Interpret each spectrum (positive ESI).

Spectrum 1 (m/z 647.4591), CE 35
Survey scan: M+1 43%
* 57.0707: 40 "C4H9+"
* 147.1171: 78 "C11H15+"
* 189.1642: 14 "C14H21+"
* 235.0522: 56 "C12H12O3P+"
* 291.1148: 76 "C16H20O3P+"
* 347.1775: 68 "C20H28O3P+"
* 385.2295: 13
* 441.2923: 56
* 442.2958: 8
* 647.4595: 100 "C42H64O3P+ (precursor)"
What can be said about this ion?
Tentatively Irgafos 168, CC(C)(C)c1ccc(OP(Oc2ccc(C(C)(C)C)cc2C(C)(C)C)Oc2ccc(C(C)(C)C)cc2C(C)(C)C)c(C(C)(C)C)c1 (C42H63O3P, [M+H]+). Class: Benzene and substituted derivatives. (p = 0.60). RT 2.5 min.
Ranked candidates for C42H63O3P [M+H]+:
Irgafos 168, CC(C)(C)c1ccc(OP(Oc2ccc(C(C)(C)C)cc2C(C)(C)C)Oc2ccc(C(C)(C)C)cc2C(C)(C)C)c(C(C)(C)C)c1 60%
tris(3,5-ditert-butylphenyl) phosphite, CC(C)(C)c1cc(OP(Oc2cc(C(C)(C)C)cc(C(C)(C)C)c2)Oc2cc(C(C)(C)C)cc(C(C)(C)C)c2)cc(C(C)(C)C)c1 4%
something else 36%

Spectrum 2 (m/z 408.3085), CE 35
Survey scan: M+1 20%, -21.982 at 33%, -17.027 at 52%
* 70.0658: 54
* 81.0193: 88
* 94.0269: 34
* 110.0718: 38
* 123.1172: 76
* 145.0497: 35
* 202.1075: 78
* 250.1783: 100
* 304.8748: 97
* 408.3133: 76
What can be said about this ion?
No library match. Formula: undetermined. Low-mass fragments fit 123.1172 C9H15+, 110.0718 C5H8N3+, 70.0658 C4H8N+. Commonly read as 110.0718 (histidine immonium), 70.0658 (proline immonium), though other structures fit. RT 2.5 min.

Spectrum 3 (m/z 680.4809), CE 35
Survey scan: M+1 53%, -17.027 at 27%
* 57.0708: 6 "C4H9+ (*C(C)(C)C)"
* 327.0785: 31 "C18H16O4P+"
* 383.1411: 50 "C22H24O4P+"
* 439.2037: 68 "C26H32O4P+"
* 440.2080: 11
* 495.2665: 100 "C30H40O4P+"
* 496.2702: 13
* 551.3294: 40 "C34H48O4P+"
* 552.3331: 8
* 607.3923: 18 "C38H56O4P+ (loss of C4H11N)"
Best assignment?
[M+NH4]+ of C42H63O4P, probably Tris(2,4-di-tert-butylphenyl)phosphate, CC(C)(C)c1ccc(OP(=O)(Oc2ccc(C(C)(C)C)cc2C(C)(C)C)Oc2ccc(C(C)(C)C)cc2C(C)(C)C)c(C(C)(C)C)c1. (p = 0.84). RT 2.5 min.
Ranked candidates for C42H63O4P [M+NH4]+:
Tris(2,4-di-tert-butylphenyl)phosphate, CC(C)(C)c1ccc(OP(=O)(Oc2ccc(C(C)(C)C)cc2C(C)(C)C)Oc2ccc(C(C)(C)C)cc2C(C)(C)C)c(C(C)(C)C)c1 84%
something else 16%

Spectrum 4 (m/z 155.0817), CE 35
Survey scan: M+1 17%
* 55.0551: 3 "C4H7+"
* 67.0551: 18 "C5H7+ (loss of C2H4N2O2)"
* 70.0659: 11 "C4H8N+ (loss of C3H3NO2)"
* 81.0707: 4 "C6H9+ (loss of CH2N2O2)"
* 82.0659: 4 "C5H8N+ (loss of C2H3NO2)"
* 98.0606: 5 "C5H8NO+ (loss of C2H3NO)"
* 109.1017: 7
* 110.0717: 11
* 127.0870: 12 "C6H11N2O+ (loss of CO)"
* 155.0818: 100 "C7H11N2O2+ (precursor)"
Annotation?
Best ion formula, uncertain: C7H11N2O2+. This spectrum alone may not be enough to confirm it. (p = 0.83). RT 2.5 min.

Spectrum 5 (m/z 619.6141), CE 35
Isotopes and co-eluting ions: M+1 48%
* 69.0707: 68 "C5H9+"
* 70.0659: 66 "C4H8N+"
* 81.0706: 39 "C6H9+"
* 83.0862: 56 "C6H11+"
* 95.0861: 41 "C7H11+"
* 97.1018: 65 "C7H13+"
* 135.1168: 45 "C10H15+"
* 244.1297: 38
* 282.2795: 100 "C18H36NO+"
* 338.3424: 87 "C22H44NO+"
Best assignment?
Best ion formula, uncertain: C40H79N2O2+. (p = 0.59). RT 2.5 min.

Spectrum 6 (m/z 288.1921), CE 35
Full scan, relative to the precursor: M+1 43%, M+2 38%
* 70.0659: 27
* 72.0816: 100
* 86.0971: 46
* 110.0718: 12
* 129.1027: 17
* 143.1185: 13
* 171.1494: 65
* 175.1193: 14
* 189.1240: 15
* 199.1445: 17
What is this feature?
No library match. Formula: undetermined. Low-mass fragments fit 143.1185 C7H15N2O+, 129.1027 C6H13N2O+, 110.0718 C5H8N3+, 86.0971 C5H12N+, 72.0816 C4H10N+, 70.0659 C4H8N+. Commonly read as 86.0971 (leucine or isoleucine immonium), 70.0659 (proline immonium), though other structures fit. RT 2.5 min.

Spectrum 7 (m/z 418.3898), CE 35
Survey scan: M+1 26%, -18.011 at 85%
* 70.0659: 8 "C4H8N+"
* 84.0813: 4 "C5H10N+"
* 88.0763: 6 "C4H10NO+"
* 119.0858: 5 "C9H11+"
* 132.1020: 6 "C6H14NO2+"
* 146.1178: 7 "C7H16NO2+"
* 312.3265: 25 "C20H42NO+"
* 356.3525: 55 "C22H46NO2+ (loss of C2H6O2)"
* 357.3553: 6
* 418.3894: 100 "C24H52NO4+ (precursor)"
Identity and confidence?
Likely CCCCCCCCCCCCCCCCN(CCOCCO)CCOCCO or a close isomer (C24H51NO4, [M+H]+). Class: Organonitrogen compounds. (p = 0.72). RT 2.6 min.
Ranked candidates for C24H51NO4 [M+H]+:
CCCCCCCCCCCCCCCCN(CCOCCO)CCOCCO 72%
something else 28%

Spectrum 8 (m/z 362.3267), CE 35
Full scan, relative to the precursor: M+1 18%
* 70.0660: 10 "C4H8N+"
* 72.0816: 22 "C4H10N+"
* 102.0919: 22 "C5H12NO+"
* 123.1172: 18 "C9H15+"
* 169.0975: 22
* 202.1076: 18
* 256.2634: 31
* 300.2900: 49 "C18H38NO2+ (loss of C2H6O2)"
* 346.1799: 12
* 362.3268: 100 "C20H44NO4+ (precursor)"
What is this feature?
Best ion formula, uncertain: C20H44NO4+. (p = 0.81). RT 2.5 min.

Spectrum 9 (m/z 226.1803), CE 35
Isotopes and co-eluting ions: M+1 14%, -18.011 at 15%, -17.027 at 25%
* 81.0706: 34 "C6H9+"
* 95.0861: 36 "C7H11+"
* 107.0860: 25 "C8H11+"
* 110.0717: 100
* 131.0858: 20 "C10H11+ (loss of C3H13NO2)"
* 156.0770: 62
* 163.1483: 21 "C12H19+ (loss of CH5NO2)"
* 173.1327: 40 "C13H17+ (loss of 2 H2O + NH3)"
* 209.0923: 20
* 226.1805: 20 "C13H24NO2+ (precursor)"
What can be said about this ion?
Composition C13H24NO2+; not identified further. (p = 0.99). RT 2.4 min.

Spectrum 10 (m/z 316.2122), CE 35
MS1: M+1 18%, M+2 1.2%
* 81.0706: 7 "C6H9+"
* 84.0815: 7 "C5H10N+"
* 85.0655: 5 "C5H9O+"
* 102.0919: 93 "C5H12NO+"
* 115.0395: 9 "C5H7O3+"
* 123.1172: 27 "C9H15+"
* 159.0655: 24 "C7H11O4+"
* 176.0921: 21 "C7H14NO4+"
* 216.1234: 88 "C10H18NO4+"
* 316.2122: 100 "C16H30NO5+ (precursor)"
Which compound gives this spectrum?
Tentatively COC(=O)CCC(=O)OCCN1C(C)(C)CC(O)CC1(C)C (C16H29NO5, [M+H]+). (p = 0.62). RT 2.5 min.
Ranked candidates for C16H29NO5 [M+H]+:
COC(=O)CCC(=O)OCCN1C(C)(C)CC(O)CC1(C)C 62%
C=C(CC(=O)OC)OOCCN1C(C)(C)CC(O)CC1(C)C 7%
COC(=O)CCC(=O)OCCN1C(C)(C)CCC(O)C1(C)C 5%
something else 26%

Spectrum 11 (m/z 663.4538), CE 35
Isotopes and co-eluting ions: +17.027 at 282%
* 57.0707: 11 "C4H9+"
* 327.0783: 48 "C18H16O4P+"
* 383.1409: 66 "C22H24O4P+"
* 384.1444: 7
* 439.2036: 76 "C26H32O4P+"
* 440.2077: 9
* 495.2662: 100 "C30H40O4P+"
* 496.2697: 16
* 551.3288: 37 "C34H48O4P+"
* 607.3906: 5
Annotation?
Likely Tris(2,4-di-tert-butylphenyl)phosphate, CC(C)(C)c1ccc(OP(=O)(Oc2ccc(C(C)(C)C)cc2C(C)(C)C)Oc2ccc(C(C)(C)C)cc2C(C)(C)C)c(C(C)(C)C)c1 or a close isomer (C42H63O4P, [M+H]+). Class: Organic phosphoric acids and derivatives. (p = 0.78). RT 2.6 min.
Ranked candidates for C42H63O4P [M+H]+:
Tris(2,4-di-tert-butylphenyl)phosphate, CC(C)(C)c1ccc(OP(=O)(Oc2ccc(C(C)(C)C)cc2C(C)(C)C)Oc2ccc(C(C)(C)C)cc2C(C)(C)C)c(C(C)(C)C)c1 38%
tris(3,5-ditert-butylphenyl) phosphate, CC(C)(C)c1cc(OP(=O)(Oc2cc(C(C)(C)C)cc(C(C)(C)C)c2)Oc2cc(C(C)(C)C)cc(C(C)(C)C)c2)cc(C(C)(C)C)c1 5%
tris[2-(2,4,4-trimethylpentan-2-yl)phenyl] phosphate, CC(C)(C)CC(C)(C)c1ccccc1OP(=O)(Oc1ccccc1C(C)(C)CC(C)(C)C)Oc1ccccc1C(C)(C)CC(C)(C)C 5%
something else 52%

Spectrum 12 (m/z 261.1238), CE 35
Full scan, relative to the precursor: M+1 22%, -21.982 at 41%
* 70.0659: 58 "C4H8N+"
* 84.0451: 20 "C4H6NO+"
* 84.0815: 33 "C5H10N+"
* 86.0971: 100 "C5H12N+"
* 107.0497: 24 "C7H7O+"
* 130.0502: 28 "C5H8NO3+"
* 136.0759: 71 "C8H10NO+"
* 147.0768: 36 "C5H11N2O3+"
* 200.2012: 27
* 261.1234: 88 "C14H17N2O3+ (precursor)"
Identity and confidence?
Tentatively cyclo(tyrosyl-prolyl), O=C1NC(Cc2ccc(O)cc2)C(=O)N2CCCC12 or a related isomer (C14H16N2O3, [M+H]+). (p = 0.65). RT 2.6 min.
Ranked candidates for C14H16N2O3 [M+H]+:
cyclo(tyrosyl-prolyl), O=C1NC(Cc2ccc(O)cc2)C(=O)N2CCCC12 65%
O=C1NC2CCCN(C2=O)C1Cc1ccc(O)cc1 4%
something else 31%

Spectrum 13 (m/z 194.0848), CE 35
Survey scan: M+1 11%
* 58.0659: 4 "C3H8N+"
* 70.0659: 7 "C4H8N+"
* 71.0737: 5
* 72.0816: 50 "C4H10N+"
* 123.0115: 29 "C3H7O3S+ (loss of C4H9N)"
* 125.0713: 3
* 135.0444: 21
* 147.0807: 3
* 175.1485: 3
* 194.0849: 100 "C7H16NO3S+ (precursor)"
What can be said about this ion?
Best ion formula, uncertain: C7H16NO3S+. (p = 0.77). RT 2.6 min.

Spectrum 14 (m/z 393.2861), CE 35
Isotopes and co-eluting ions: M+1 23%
* 70.0659: 6 "C4H8N+"
* 120.0812: 4
* 149.0237: 3
* 202.1076: 4
* 209.1287: 3
* 293.1866: 4 "C16H25N2O3+"
* 302.1868: 8
* 309.1812: 8
* 376.2599: 100 "C21H34N3O3+ (loss of NH3)"
* 377.2635: 9
Which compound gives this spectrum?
Tentatively CC(C)(C)C(=O)Nc1cc(NC(=O)C(C)(C)C)cc(NC(=O)C(C)(C)C)c1 (C21H33N3O3, [M+NH4]+). (p = 0.62). RT 2.4 min.
Ranked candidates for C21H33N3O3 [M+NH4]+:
CC(C)(C)C(=O)Nc1cc(NC(=O)C(C)(C)C)cc(NC(=O)C(C)(C)C)c1 62%
N-[3,5-bis(2-methylbutanoylamino)phenyl]-2-methylbutanamide, CCC(C)C(=O)Nc1cc(NC(=O)C(C)CC)cc(NC(=O)C(C)CC)c1 5%
something else 33%

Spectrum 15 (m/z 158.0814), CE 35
* 70.0660: 29 "C4H8N+ (loss of C3H4O3)"
* 72.0816: 30 "C4H10N+ (loss of C3H2O3)"
* 84.0452: 23 "C4H6NO+ (loss of C3H6O2)"
* 88.0400: 60 "C3H6NO2+ (loss of C4H6O)"
* 99.0447: 46 "C5H7O2+ (loss of C2H5NO)"
* 111.0557: 40
* 112.0762: 80 "C6H10NO+ (loss of CH2O2)"
* 140.0532: 24
* 140.0710: 38 "C7H10NO2+ (loss of H2O)"
* 158.0815: 100 "C7H12NO3+ (precursor)"
Best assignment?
Ion C7H12NO3+, likely [M+H]+ of C7H11NO3; structure open. (p = 0.81) The spectrum may be mixed. RT 2.6 min.

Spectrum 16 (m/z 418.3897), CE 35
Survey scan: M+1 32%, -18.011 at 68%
* 70.0659: 22 "C4H8N+"
* 72.0815: 9 "C4H10N+"
* 86.0971: 11 "C5H12N+"
* 88.0763: 7 "C4H10NO+"
* 132.1020: 6 "C6H14NO2+"
* 146.1177: 8 "C7H16NO2+"
* 312.3267: 24 "C20H42NO+"
* 356.3526: 61 "C22H46NO2+ (loss of C2H6O2)"
* 357.3555: 6
* 418.3894: 100 "C24H52NO4+ (precursor)"
Identity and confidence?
Likely CCCCCCCCCCCCCCCCN(CCOCCO)CCOCCO or a close isomer (C24H51NO4, [M+H]+). Class: Organonitrogen compounds. (p = 0.72). RT 2.4 min.
Ranked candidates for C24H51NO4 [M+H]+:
CCCCCCCCCCCCCCCCN(CCOCCO)CCOCCO 72%
something else 28%

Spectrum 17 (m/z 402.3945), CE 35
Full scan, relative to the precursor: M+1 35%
* 70.0659: 6 "C4H8N+"
* 88.0763: 9 "C4H10NO+"
* 102.0920: 6 "C5H12NO+"
* 129.0185: 10
* 157.0135: 4
* 185.0811: 5
* 340.3576: 55 "C22H46NO+ (loss of C2H6O2)"
* 341.3609: 7
* 384.3838: 4
* 402.3944: 100 "C24H52NO3+ (precursor)"
What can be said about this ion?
Ion C24H52NO3+, likely [M+H]+ of C24H51NO3; structure open. (p = 0.82). RT 2.4 min.
Ranked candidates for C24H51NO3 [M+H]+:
2-[2-(2-hydroxyethoxy)ethyl-octadecylamino]ethanol, CCCCCCCCCCCCCCCCCCN(CCO)CCOCCO 29%
something else 71%

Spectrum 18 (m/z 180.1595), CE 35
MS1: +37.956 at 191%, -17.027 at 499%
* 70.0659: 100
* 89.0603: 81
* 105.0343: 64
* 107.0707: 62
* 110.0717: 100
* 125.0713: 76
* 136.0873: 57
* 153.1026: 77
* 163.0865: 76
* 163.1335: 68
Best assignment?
Best ion formula, uncertain: C8H22NO3+. RT 2.4 min.

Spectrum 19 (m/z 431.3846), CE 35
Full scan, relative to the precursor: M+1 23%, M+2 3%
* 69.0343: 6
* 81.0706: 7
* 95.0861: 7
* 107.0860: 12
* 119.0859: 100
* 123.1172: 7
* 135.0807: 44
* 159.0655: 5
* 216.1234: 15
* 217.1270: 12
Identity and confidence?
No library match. Tentative formulas, best first: C24H51N2O4+ (88% of fragment height). If C24H51N2O4+: main product ions: 216.1234 C10H18NO4+, 159.0655 C7H11O4+, 135.0807 C9H11O+, 123.1172 C9H15+, 119.0859 C9H11+, 107.0860 C8H11+, 95.0861 C7H11+, 81.0706 C6H9+, 69.0343 C4H5O+. RT 2.4 min.

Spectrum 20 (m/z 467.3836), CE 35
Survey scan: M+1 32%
* 70.0659: 23 "C4H8N+"
* 83.0861: 32 "C6H11+"
* 97.1017: 28 "C7H13+"
* 102.0919: 24 "C5H12NO+"
* 123.1171: 23 "C9H15+"
* 130.0501: 40 "C5H8NO3+"
* 304.8666: 42
* 311.2947: 75 "C20H39O2+"
* 338.3422: 54 "C22H44NO+"
* 368.3523: 100
Identity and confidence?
Best ion formula, uncertain: C27H51N2O4+. (p = 0.76). RT 2.6 min.

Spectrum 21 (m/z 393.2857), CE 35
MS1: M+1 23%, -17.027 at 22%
* 123.1173: 4
* 149.0240: 3
* 202.1075: 6
* 209.1292: 3
* 292.2027: 5 "C16H26N3O2+"
* 293.1858: 6
* 302.1865: 8
* 309.1822: 6
* 376.2599: 100 "C21H34N3O3+ (loss of NH3)"
* 377.2635: 11
Which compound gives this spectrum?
Tentatively CC(C)(C)C(=O)Nc1cc(NC(=O)C(C)(C)C)cc(NC(=O)C(C)(C)C)c1 (C21H33N3O3, [M+NH4]+). (p = 0.62). RT 2.5 min.
Ranked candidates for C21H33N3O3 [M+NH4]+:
CC(C)(C)C(=O)Nc1cc(NC(=O)C(C)(C)C)cc(NC(=O)C(C)(C)C)c1 62%
N-[3,5-bis(2-methylbutanoylamino)phenyl]-2-methylbutanamide, CCC(C)C(=O)Nc1cc(NC(=O)C(C)CC)cc(NC(=O)C(C)CC)c1 5%
something else 33%

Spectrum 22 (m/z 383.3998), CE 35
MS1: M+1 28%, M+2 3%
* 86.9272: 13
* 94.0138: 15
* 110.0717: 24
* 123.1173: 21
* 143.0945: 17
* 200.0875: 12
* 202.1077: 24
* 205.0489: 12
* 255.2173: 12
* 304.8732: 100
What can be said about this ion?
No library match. Formula: undetermined. Low-mass fragments fit 123.1173 C9H15+, 110.0717 C5H8N3+. Commonly read as 110.0717 (histidine immonium), though other structures fit. RT 2.6 min.

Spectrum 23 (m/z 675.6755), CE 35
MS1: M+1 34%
* 69.0707: 34 "C5H9+"
* 70.0659: 31 "C4H8N+"
* 81.0706: 22 "C6H9+"
* 83.0862: 34 "C6H11+"
* 95.0861: 25 "C7H11+"
* 97.1017: 36 "C7H13+"
* 135.1171: 27 "C10H15+"
* 303.3051: 34 "C22H39+"
* 321.3154: 40 "C22H41O+"
* 338.3420: 100 "C22H44NO+"
What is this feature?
Best ion formula, uncertain: C44H87N2O2+. Another ion of the same compound would help confirm this. (p = 0.54). RT 2.4 min.

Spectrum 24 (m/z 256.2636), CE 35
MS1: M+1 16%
* 57.0707: 3 "C4H9+"
* 69.0706: 1 "C5H9+"
* 71.0863: 2 "C5H11+"
* 74.0608: 2 "C3H8NO+"
* 88.0763: 9 "C4H10NO+"
* 102.0919: 6 "C5H12NO+"
* 110.0717: 2
* 116.1075: 2 "C6H14NO+"
* 212.0954: 2
* 256.2637: 100 "C16H34NO+ (precursor)"
Identity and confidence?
Likely Palmitamide, CCCCCCCCCCCCCCCC(N)=O or a close isomer (C16H33NO, [M+H]+). Class: Fatty Acyls. (p = 0.86). RT 2.5 min.
Ranked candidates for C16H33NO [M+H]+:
Palmitamide, CCCCCCCCCCCCCCCC(N)=O 86%
something else 14%

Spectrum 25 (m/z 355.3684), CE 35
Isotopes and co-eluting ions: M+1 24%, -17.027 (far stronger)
* 69.0707: 43 "C5H9+"
* 81.0706: 33 "C6H9+"
* 83.0863: 45 "C6H11+"
* 88.0765: 38 "C4H10NO+"
* 95.0861: 37 "C7H11+"
* 97.1018: 46 "C7H13+"
* 106.0868: 28
* 202.1075: 27
* 321.3165: 27
* 338.3421: 100 "C22H44NO+ (loss of NH3)"
What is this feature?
A weak lead: FA 22:1 amide, C22H43NO, [M+NH4]+. (p = 0.82). RT 2.6 min.

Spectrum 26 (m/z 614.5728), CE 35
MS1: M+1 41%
* 57.0708: 44 "C4H9+"
* 71.0863: 35 "C5H11+"
* 81.0706: 21 "C6H9+"
* 83.0863: 18 "C6H11+"
* 85.1018: 32 "C6H13+"
* 95.0861: 37 "C7H11+"
* 109.1016: 20 "C8H13+"
* 313.2738: 100
* 341.3054: 90 "C21H41O3+"
* 579.5361: 36 "C37H71O4+ (loss of H2O + NH3)"
Best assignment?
Composition C37H76NO5+; not identified further. (p = 1.00). RT 2.5 min.

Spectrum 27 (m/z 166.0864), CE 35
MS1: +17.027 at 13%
* 74.0245: 5 "C2H4NO2+ (loss of C7H8)"
* 110.0717: 3
* 120.0812: 100 "C8H10N+ phenylalanine immonium"
* 121.0845: 3
* 123.0922: 3
* 124.0875: 3
* 131.0495: 4
* 138.1029: 3
* 139.0868: 5
* 166.0870: 6 "C9H12NO2+ (precursor)"
What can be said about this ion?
[M+H]+ of C9H11NO2, probably Phenylalanine, NC(Cc1ccccc1)C(=O)O. A better scan would help confirm this. (p = 0.86). RT 2.5 min.
Ranked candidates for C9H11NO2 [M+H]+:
Phenylalanine, NC(Cc1ccccc1)C(=O)O 86%
something else 14%

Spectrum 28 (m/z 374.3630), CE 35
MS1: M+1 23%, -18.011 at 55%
* 57.0707: 1
* 70.0659: 4 "C4H8N+"
* 86.0971: 2
* 88.0764: 9 "C4H10NO+"
* 102.0919: 7 "C5H12NO+"
* 202.1081: 2
* 312.3264: 54 "C20H42NO+ (loss of C2H6O2)"
* 313.3299: 4
* 356.3529: 4 "C22H46NO2+ (loss of H2O)"
* 374.3632: 100 "C22H48NO3+ (precursor)"
Annotation?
Tentatively 2-[hexadecyl-[2-(2-hydroxyethoxy)ethyl]amino]ethanol, CCCCCCCCCCCCCCCCN(CCO)CCOCCO or a related isomer (C22H47NO3, [M+H]+). (p = 0.61). RT 2.5 min.
Ranked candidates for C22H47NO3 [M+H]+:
2-[hexadecyl-[2-(2-hydroxyethoxy)ethyl]amino]ethanol, CCCCCCCCCCCCCCCCN(CCO)CCOCCO 61%
something else 39%

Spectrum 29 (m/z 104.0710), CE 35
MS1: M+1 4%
* 57.0343: 55 "C3H5O+ (loss of CH5NO)"
* 58.0660: 26 "C3H8N+ (loss of CH2O2)"
* 66.8833: 16
* 75.8926: 14
* 83.0853: 16
* 86.0607: 100 "C4H8NO+ (loss of H2O)"
* 87.0447: 50 "C4H7O2+ (loss of NH3)"
* 104.0712: 95 "C4H10NO2+ (precursor)"
What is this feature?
Tentatively 3-aminoisobutanoic acid, CC(CN)C(=O)O or a related isomer (C4H9NO2, [M+H]+). (p = 0.67). RT 2.4 min.
Ranked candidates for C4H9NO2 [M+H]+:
3-aminoisobutanoic acid, CC(CN)C(=O)O 38%
something else 62%

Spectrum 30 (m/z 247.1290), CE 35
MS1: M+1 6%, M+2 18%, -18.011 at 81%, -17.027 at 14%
* 70.0659: 77 "C4H8N+"
* 72.0816: 100 "C4H10N+"
* 84.0451: 19 "C4H6NO+"
* 86.0971: 84 "C5H12N+"
* 106.0868: 20 "C4H12NO2+"
* 116.0711: 25 "C5H10NO2+"
* 130.0502: 29 "C5H8NO3+"
* 147.0768: 29 "C5H11N2O3+"
* 148.0608: 30 "C5H10NO4+ (loss of C5H9NO)"
* 183.1132: 28 "C9H15N2O2+ (loss of CH2O2 + H2O)"
Best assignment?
Ion C10H19N2O5+, likely [M+H]+ of C10H18N2O5; structure open. Class: Carboxylic acids and derivatives. (p = 0.91). RT 2.4 min.
Ranked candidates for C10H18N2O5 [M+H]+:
Ile-Asp, CCC(C)C(N)C(=O)NC(CC(=O)O)C(=O)O 13%
Leu-Asp, CC(C)CC(N)C(=O)NC(CC(=O)O)C(=O)O 11%
Asp-Ile, CCC(C)C(NC(=O)C(N)CC(=O)O)C(=O)O 7%
something else 69%

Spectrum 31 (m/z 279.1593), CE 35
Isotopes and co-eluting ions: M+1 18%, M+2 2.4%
* 57.0707: 10 "C4H9+"
* 58.0660: 3
* 70.0659: 5
* 116.0711: 3
* 123.1172: 4 "C9H15+"
* 136.0760: 4
* 149.0236: 100 "C8H5O3+"
* 150.0269: 4
* 171.1257: 4
* 216.1235: 3
Which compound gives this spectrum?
Composition C16H23O4+; not identified further. Class: Benzene and substituted derivatives. A better scan would help confirm this. (p = 0.98). RT 2.4 min.
Ranked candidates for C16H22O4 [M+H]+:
Diisobutyl phthalate, CC(C)COC(=O)c1ccccc1C(=O)OCC(C)C 18%
Dibutyl phthalate, CCCCOC(=O)c1ccccc1C(=O)OCCCC 12%
Octyl hydrogen phthalate, CCCCCCCCOC(=O)c1ccccc1C(=O)O 5%
something else 65%

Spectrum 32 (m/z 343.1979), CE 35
* 70.0659: 100 "C4H8N+"
* 127.0870: 58 "C6H11N2O+"
* 139.0027: 20
* 143.0943: 17
* 155.0818: 39 "C7H11N2O2+"
* 157.0136: 20 "C6H5O5+"
* 187.1081: 17 "C8H15N2O3+"
* 202.1077: 18 "C9H16NO4+"
* 244.1294: 27 "C10H18N3O4+ (loss of C5H9NO)"
* 298.1142: 31
What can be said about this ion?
Ion C15H27N4O5+, likely [M+H]+ of C15H26N4O5; structure open. A better scan would help confirm this. (p = 0.92) The spectrum may be mixed. RT 2.4 min.

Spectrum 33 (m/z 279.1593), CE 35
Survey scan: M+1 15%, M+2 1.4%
* 57.0708: 12 "C4H9+"
* 58.0660: 2
* 81.0706: 2
* 123.1172: 3
* 149.0236: 100 "C8H5O3+"
* 150.0269: 4
* 171.1257: 4
* 202.1077: 3
* 216.1235: 2
Best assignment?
Ion C16H23O4+, likely [M+H]+ of C16H22O4; structure open. Class: Benzene and substituted derivatives. (p = 0.98). RT 2.6 min.
Ranked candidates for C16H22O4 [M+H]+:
Dibutyl phthalate, CCCCOC(=O)c1ccccc1C(=O)OCCCC 30%
Diisobutyl phthalate, CC(C)COC(=O)c1ccccc1C(=O)OCC(C)C 8%
something else 62%

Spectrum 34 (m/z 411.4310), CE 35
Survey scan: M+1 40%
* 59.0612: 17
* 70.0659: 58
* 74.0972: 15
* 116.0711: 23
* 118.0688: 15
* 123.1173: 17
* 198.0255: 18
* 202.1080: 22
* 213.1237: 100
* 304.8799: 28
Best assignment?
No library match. Formula: undetermined. Low-mass fragments fit 123.1173 C9H15+, 116.0711 C5H10NO2+, 74.0972 C4H12N+, 70.0659 C4H8N+. Commonly read as 70.0659 (proline immonium), though other structures fit. RT 2.6 min.

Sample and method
Organism or sample type: Bacteroides thetaiotaomicron
Instrument: Thermo Q-Exactive HF
Treatment: 13C-labelled inulin tracer
Method: HILIC-HRMS
Strain: ATCC 29148
Time: 24 h
Material: microbial cells
Sample: sample source: Bacteroides thetaiotaomicron cells
Study: Investigation of polyamine biosynthesis and metabolism in gut microbiome by stale isotope resolved metabolomics
Repository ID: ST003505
